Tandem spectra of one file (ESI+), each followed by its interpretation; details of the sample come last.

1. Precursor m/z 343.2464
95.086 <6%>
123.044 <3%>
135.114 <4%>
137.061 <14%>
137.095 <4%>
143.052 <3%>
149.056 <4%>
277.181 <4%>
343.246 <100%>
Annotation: Fragments with one fitting formula: 95.086 C7H11+. Candidate ion formulas, none certain: C19H35O5+ (score 0.21, explains 68%). Observed at 363 s.

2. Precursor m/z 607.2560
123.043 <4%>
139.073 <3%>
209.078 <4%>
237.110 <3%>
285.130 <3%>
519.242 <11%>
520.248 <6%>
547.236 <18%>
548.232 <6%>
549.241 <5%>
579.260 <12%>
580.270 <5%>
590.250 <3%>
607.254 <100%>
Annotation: Best ion formula, uncertain: C35H35N4O6+. Observed at 450 s.
Peak formulas, by exact mass: 209.078: C6H13N2O6+; 237.110: C8H17N2O6+; 519.242: C32H31N4O3+; 547.236: C33H31N4O4+; 548.232: C34H32N2O5+•; 579.260: C34H35N4O5+; 590.250: C35H34N4O5+•; 607.254: precursor

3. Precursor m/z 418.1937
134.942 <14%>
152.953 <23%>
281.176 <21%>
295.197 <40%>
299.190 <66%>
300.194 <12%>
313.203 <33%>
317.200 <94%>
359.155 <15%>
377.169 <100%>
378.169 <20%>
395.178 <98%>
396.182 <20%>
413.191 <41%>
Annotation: Not annotated. Observed at 362 s.

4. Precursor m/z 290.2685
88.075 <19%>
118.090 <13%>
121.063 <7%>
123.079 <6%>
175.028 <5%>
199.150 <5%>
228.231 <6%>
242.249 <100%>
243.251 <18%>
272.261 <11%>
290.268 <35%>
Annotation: Best ion formula, uncertain: C16H36NO3+. Another ion of the same compound would help confirm this. Observed at 315 s.
Peak formulas, by exact mass: 88.075: C4H10NO+; 242.249: C15H32NO+; 290.268: precursor

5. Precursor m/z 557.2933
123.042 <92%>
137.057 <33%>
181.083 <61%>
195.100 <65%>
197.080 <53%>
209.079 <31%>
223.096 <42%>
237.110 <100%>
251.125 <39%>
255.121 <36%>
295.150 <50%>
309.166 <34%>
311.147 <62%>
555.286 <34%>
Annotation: Candidate ion formulas, none certain: C26H46NaO11+ (score 0.13, explains 88%). Observed at 717 s.

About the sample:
Organism: Ceratotherium simum simum
Acquired on: maXis
Study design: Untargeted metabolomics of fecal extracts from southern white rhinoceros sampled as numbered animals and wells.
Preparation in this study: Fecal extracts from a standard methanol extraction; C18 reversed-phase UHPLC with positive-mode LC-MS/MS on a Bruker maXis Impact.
Extract: methanol
Method: C18 RP-UHPLC, positive mode, Bruker maXis Impact
Material: feces
Title: SD Zoo - TheWilds - Maxis
